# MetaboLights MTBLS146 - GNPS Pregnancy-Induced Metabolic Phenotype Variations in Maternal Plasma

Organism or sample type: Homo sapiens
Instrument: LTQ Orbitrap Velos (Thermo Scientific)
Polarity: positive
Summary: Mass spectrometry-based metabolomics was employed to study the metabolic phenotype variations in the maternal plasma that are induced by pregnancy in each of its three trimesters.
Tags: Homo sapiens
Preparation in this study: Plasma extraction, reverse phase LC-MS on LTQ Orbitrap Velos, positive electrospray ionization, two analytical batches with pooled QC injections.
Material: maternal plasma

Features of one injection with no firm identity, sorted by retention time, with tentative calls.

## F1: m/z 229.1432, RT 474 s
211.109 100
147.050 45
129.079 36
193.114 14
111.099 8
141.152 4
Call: Ion formula C12H21O4+; adduct and structure open. A better scan would help confirm this. Much of the strong signal is not assigned to this ion.

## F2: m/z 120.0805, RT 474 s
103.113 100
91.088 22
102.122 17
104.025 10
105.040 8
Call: Ion formula probably C8H10N+. A better scan would help confirm this. Much of the strong signal is not assigned to this ion.

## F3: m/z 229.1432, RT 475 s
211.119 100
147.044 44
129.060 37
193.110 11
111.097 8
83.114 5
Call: Ion formula probably C12H21O4+. A better scan would help confirm this. Much of the strong signal is not assigned to this ion.

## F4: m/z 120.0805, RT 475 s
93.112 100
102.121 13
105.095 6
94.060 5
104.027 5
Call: Ion formula probably C8H10N+. A better scan would help confirm this. Much of the strong signal is not assigned to this ion.

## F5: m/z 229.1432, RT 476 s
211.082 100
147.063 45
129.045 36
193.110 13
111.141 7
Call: Ion formula C12H21O4+; adduct and structure open. A better scan would help confirm this. Much of the strong signal is not assigned to this ion.

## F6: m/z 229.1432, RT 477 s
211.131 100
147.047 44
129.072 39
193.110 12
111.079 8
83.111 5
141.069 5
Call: Ion formula probably C12H21O4+. A better scan would help confirm this.
Peak formulas, by exact mass: m/z 211.131 C12H19O3+ loss of H2O; m/z 141.069 C11H9+ loss of CH12O4; m/z 111.079 C7H11O+

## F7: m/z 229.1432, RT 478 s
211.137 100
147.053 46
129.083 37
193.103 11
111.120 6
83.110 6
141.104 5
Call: Ion formula probably C12H21O4+.

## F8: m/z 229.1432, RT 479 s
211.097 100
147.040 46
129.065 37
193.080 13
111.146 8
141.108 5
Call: Ion formula probably C12H21O4+. A better scan would help confirm this. Much of the strong signal is not assigned to this ion.
